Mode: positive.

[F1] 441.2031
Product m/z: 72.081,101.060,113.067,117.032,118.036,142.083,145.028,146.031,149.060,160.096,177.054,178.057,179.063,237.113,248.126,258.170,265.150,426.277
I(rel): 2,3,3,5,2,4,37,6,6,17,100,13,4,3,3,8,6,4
assignment: -,-,-,C8H5O+,-,-,C9H5O2+,-,C9H9O2+,C7H14NO3+,C10H9O3+ feruloyl acylium,-,-,-,-,-,-,-
Likely Diferuloyl putrescine, COc1cc(C=CC(=O)NCCCCNC(=O)C=Cc2ccc(O)c(OC)c2)ccc1O (C24H28N2O6, [M+H]+). Elutes at 4.1 min.
Structure candidates for C24H28N2O6 [M+H]+, most likely first: Diferuloyl putrescine, COc1cc(C=CC(=O)NCCCCNC(=O)C=Cc2ccc(O)c(OC)c2)ccc1O (0.80); something else (0.20)

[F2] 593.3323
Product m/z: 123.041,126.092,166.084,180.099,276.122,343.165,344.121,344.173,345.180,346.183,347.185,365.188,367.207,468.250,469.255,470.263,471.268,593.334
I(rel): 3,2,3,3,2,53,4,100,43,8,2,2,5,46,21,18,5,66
assignment: -,-,-,-,-,-,-,C22H22N3O+,C19H25N2O4+,-,-,-,C20H31O6+,-,-,-,-,C33H45N4O6+ (precursor)
Ion C33H45N4O6+, likely [M+H]+ of C33H44N4O6; structure open. Elutes at 4.2 min.
Structure candidates for C33H44N4O6 [M+H]+, most likely first: CCC1=C(C)C(=O)NC1CC1=NC(=Cc2[nH]c(CC3NC(=O)C(CC)C3C)c(C)c2CCC(=O)O)C(CCC(=O)O)=C1C (in silico) (0.12); CCC=C(C)C(Cc1[nH]c(C=C2N=C(CC3NC(=O)C(C)=C3CC)C(C)=C2CCC(=O)O)c(CCC(=O)O)c1C)NC=O (0.04); something else (0.84)

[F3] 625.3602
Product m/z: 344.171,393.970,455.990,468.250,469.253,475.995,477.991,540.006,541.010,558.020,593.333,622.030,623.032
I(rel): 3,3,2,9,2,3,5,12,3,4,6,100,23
The ion is C34H49N4O7+. A better scan would help confirm this. Some main peaks are unassigned, so the spectrum may be mixed. Elutes at 4.2 min.

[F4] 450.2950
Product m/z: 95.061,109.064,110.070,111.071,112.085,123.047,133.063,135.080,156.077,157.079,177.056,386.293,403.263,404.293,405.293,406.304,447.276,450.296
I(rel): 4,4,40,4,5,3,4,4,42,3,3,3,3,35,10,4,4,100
assignment: C5H7N2+,C7H9O+,C5H8N3+,-,C5H10N3+,-,C9H9O+,C9H11O+,-,-,-,-,-,-,-,C23H40N3O3+ (loss of CO2),-,C24H40N3O5+ (precursor)
Ion C24H40N3O5+, likely [M+H]+ of C24H39N3O5; structure open. Elutes at 4.2 min.

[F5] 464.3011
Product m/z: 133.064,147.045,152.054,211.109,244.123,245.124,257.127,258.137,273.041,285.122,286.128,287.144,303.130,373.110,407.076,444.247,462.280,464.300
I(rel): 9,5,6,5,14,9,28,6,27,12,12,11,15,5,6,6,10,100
Ion formula probably C26H42NO6+. A better scan would help confirm this. Elutes at 4.3 min.

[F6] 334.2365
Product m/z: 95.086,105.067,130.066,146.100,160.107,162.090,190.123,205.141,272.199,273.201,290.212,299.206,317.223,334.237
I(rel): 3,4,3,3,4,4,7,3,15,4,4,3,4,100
The ion is C20H32NO3+. A better scan would help confirm this. Elutes at 4.3 min.

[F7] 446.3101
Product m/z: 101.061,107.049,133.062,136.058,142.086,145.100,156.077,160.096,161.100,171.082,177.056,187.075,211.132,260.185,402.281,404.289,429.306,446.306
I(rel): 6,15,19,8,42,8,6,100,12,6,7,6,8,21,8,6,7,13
By mass alone: 145.100 C11H13+, 142.086 C7H12NO2+. No formula scored well. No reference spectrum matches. Elutes at 4.3 min.

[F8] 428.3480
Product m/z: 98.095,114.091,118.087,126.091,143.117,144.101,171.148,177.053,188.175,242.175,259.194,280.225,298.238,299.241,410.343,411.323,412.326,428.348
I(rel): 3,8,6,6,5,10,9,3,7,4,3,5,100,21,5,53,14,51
assignment: -,C6H12NO+,-,C7H12NO+,C7H15N2O+,C7H14NO2+,C9H19N2O+,-,C9H22N3O+,C13H24NO3+ (loss of C10H22N2O),-,C17H30NO2+ (loss of C6H16N2O2),C17H32NO3+ (loss of C6H14N2O),-,-,-,-,C23H46N3O4+ (precursor)
Ion formula probably C23H46N3O4+. Elutes at 4.3 min.
Structure candidates for C23H45N3O4 [M+H]+, most likely first: CC(=O)NCCCCNCCCNC(=O)CCCCCCCCCCCCC(=O)O (in silico) (0.18); something else (0.82)

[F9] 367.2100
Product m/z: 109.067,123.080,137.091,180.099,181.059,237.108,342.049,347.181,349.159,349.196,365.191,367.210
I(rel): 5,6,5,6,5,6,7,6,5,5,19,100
Ion formula probably C18H32NaO6+. A better scan would help confirm this. Elutes at 4.4 min.

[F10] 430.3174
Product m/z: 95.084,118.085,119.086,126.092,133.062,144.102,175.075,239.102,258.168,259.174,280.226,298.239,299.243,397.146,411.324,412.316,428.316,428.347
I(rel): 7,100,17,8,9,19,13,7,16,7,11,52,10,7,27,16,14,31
By mass alone: 118.085 C5H12NO2+. No formula scored well. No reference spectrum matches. Elutes at 4.4 min.

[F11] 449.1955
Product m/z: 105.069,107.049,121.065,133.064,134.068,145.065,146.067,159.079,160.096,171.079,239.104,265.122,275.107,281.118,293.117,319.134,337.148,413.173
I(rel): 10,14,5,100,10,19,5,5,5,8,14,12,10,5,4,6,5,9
assignment: C8H9+,C7H7O+,C8H9O+,C9H9O+,-,C10H9O+,-,C11H11O+,-,C12H11O+,C16H15O2+,C18H17O2+ (loss of C9H12O4),C19H15O2+ (loss of C8H14O4),C18H17O3+ (loss of C9H12O3),C19H17O3+ (loss of C8H12O3),-,-,C27H25O4+ (loss of 2 H2O)
Ion C27H29O6+, likely [M+H]+ of C27H28O6; structure open. Elutes at 4.4 min.

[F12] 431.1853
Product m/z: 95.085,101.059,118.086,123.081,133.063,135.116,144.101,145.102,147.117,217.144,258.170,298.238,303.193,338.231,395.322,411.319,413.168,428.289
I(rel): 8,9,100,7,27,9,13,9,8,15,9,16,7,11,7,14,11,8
The ion is C27H27O5+. This ion alone may not settle the call. Some main peaks are unassigned, so the spectrum may be mixed. Elutes at 4.4 min.

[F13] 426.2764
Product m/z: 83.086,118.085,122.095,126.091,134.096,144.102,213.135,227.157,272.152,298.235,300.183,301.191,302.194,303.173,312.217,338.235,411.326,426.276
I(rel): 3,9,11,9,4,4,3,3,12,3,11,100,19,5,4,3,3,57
assignment: -,C5H12NO2+,C8H12N+,C7H12NO+,-,C7H14NO2+,-,-,-,-,-,-,-,C22H23O+ (loss of C3H13N3O2),-,-,-,C25H36N3O3+ (precursor)
Ion formula probably C25H36N3O3+. Elutes at 4.4 min.

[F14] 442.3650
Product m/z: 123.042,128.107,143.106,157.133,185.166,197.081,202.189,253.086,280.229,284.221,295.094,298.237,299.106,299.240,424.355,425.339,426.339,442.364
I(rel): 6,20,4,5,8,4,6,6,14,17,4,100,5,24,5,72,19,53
assignment: -,C7H14NO+,C8H15O2+,C8H17N2O+,-,-,C10H24N3O+,-,-,C16H30NO3+ (loss of C8H18N2O),-,C17H32NO3+ (loss of C7H16N2O),-,-,-,-,-,C24H48N3O4+ (precursor)
Ion C24H48N3O4+, likely [M+H]+ of C24H47N3O4; structure open. Class: Fatty Acyls. Elutes at 4.5 min.

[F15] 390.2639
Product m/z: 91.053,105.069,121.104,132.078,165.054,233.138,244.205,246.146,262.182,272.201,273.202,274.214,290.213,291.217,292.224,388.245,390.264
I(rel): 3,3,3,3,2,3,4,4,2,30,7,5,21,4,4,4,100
assignment: C7H7+,C8H9+,-,-,C9H9O3+,-,C17H26N+ (loss of C6H10O4),C15H20NO2+ (loss of C8H16O2),-,C18H26NO+ (loss of C5H10O3),-,C18H28NO+ (loss of C5H8O3),-,-,C18H30NO2+ (loss of C5H6O2),-,C23H36NO4+ (precursor)
Ion C23H36NO4+, likely [M+H]+ of C23H35NO4; structure open. Elutes at 4.5 min.

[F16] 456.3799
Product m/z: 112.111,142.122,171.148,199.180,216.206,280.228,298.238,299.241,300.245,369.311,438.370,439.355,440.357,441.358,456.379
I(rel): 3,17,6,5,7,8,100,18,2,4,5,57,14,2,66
assignment: -,C8H16NO+,C9H19N2O+,C11H23N2O+,C11H26N3O+,-,C17H32NO3+ (loss of C8H18N2O),-,-,-,C25H48N3O3+ (loss of H2O),-,-,-,C25H50N3O4+ (precursor)
Ion C25H50N3O4+, likely [M+H]+ of C25H49N3O4; structure open. Class: Fatty Acyls. Elutes at 4.6 min.

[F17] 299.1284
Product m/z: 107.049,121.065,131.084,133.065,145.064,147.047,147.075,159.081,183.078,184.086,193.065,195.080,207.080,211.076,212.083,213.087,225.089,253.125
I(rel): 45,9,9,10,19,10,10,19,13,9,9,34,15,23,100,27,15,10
By mass alone: 121.065 C8H9O+, 107.049 C7H7O+. No formula scored well. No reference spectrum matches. Elutes at 4.7 min.

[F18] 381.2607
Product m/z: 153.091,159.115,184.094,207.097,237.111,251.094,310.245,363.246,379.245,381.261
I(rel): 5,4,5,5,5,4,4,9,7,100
assignment: C9H13O2+,C12H15+,-,C10H16NaO3+ (loss of C10H22O2),-,-,-,C20H36NaO4+ (loss of H2O),-,C20H38NaO5+ (precursor)
Ion formula probably C20H38NaO5+. A better scan would help confirm this. Elutes at 4.8 min.

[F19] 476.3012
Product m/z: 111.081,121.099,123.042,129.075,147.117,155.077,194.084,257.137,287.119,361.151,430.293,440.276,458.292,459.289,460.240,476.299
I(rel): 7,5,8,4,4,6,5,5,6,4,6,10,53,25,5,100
The ion is C27H42NO6+. A better scan would help confirm this. Elutes at 4.8 min.

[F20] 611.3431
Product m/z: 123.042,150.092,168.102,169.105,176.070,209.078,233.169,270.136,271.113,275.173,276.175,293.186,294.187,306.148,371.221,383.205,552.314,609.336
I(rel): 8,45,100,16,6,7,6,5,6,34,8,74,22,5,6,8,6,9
assignment: C7H7O2+,-,C9H14NO2+,-,C10H10NO2+,-,-,-,-,C16H23N2O2+,-,C16H25N2O3+,-,C20H20NO2+,-,-,-,-
Ion C33H47N4O7+, likely [M+H]+ of C33H46N4O7; structure open. A better scan would help confirm this. Elutes at 4.8 min.

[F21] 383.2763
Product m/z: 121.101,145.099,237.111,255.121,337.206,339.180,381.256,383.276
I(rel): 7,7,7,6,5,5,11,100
Ion formula probably C22H39O5+. A better scan would help confirm this. Elutes at 5.0 min.

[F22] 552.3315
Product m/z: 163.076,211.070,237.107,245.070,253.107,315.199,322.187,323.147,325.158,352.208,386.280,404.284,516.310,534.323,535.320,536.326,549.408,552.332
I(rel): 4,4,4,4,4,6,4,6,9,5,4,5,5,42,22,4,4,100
Ion formula probably C33H46NO6+. A better scan would help confirm this. Elutes at 5.2 min.

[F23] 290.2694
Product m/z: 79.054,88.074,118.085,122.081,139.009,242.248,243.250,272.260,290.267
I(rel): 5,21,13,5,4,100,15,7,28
Ion C16H36NO3+, likely [M+H]+ of C16H35NO3; structure open. Elutes at 5.3 min.

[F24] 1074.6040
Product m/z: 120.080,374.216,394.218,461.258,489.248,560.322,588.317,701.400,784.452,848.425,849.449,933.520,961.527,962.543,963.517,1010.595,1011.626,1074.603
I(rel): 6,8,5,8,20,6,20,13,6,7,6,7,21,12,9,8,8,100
assignment: C8H10N+,-,-,-,-,-,-,-,-,-,-,-,-,-,-,-,C56H83N8O9+ (loss of HNOS),C56H84N9O10S+ (precursor)
Ion C56H84N9O10S+, likely [M+H]+ of C56H83N9O10S; structure open. Class: Carboxylic acids and derivatives. Elutes at 6.0 min.
Structure candidates for C56H83N9O10S [M+H]+, most likely first: CCC(C)C1N=C(O)C(CC(C)C)N=C(O)C(CC[S+](C)[O-])N=C(O)C(C(C)CC)N=C(O)C(C(C)C)N=C(O)C(Cc2ccccc2)N=C(O)C(Cc2ccccc2)N=C(O)C2CCCN2C(=O)C2CCCN2C1=O (0.48); Cyclolinopeptide C, CCC(C)C1NC(=O)C(CC[S+](C)[O-])NC(=O)C(C(C)CC)NC(=O)C(C(C)C)NC(=O)C(Cc2ccccc2)NC(=O)C(Cc2ccccc2)NC(=O)C2CCCN2C(=O)C2CCCN2C(=O)C(C(C)CC)NC1=O (0.14); something else (0.38)

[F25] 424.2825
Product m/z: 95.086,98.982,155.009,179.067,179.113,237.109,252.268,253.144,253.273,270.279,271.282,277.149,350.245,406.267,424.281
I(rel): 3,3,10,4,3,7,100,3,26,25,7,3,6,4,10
assignment: -,-,C3H8O5P+,-,-,-,C17H34N+ (loss of C3H9O6P),-,-,C17H36NO+ (loss of C3H7O5P),-,-,C17H37NO4P+ (loss of C3H6O2),-,C20H43NO6P+ (precursor)
Ion C20H43NO6P+, likely [M+H]+ of C20H42NO6P; structure open. Class: Glycerophospholipids. Elutes at 6.3 min.

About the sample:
Organism: Ceratotherium simum simum
MS platform: maXis
Preparation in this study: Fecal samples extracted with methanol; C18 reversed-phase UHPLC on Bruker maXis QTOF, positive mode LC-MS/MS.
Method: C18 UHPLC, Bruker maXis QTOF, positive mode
Material: feces
Extract: methanol
Study: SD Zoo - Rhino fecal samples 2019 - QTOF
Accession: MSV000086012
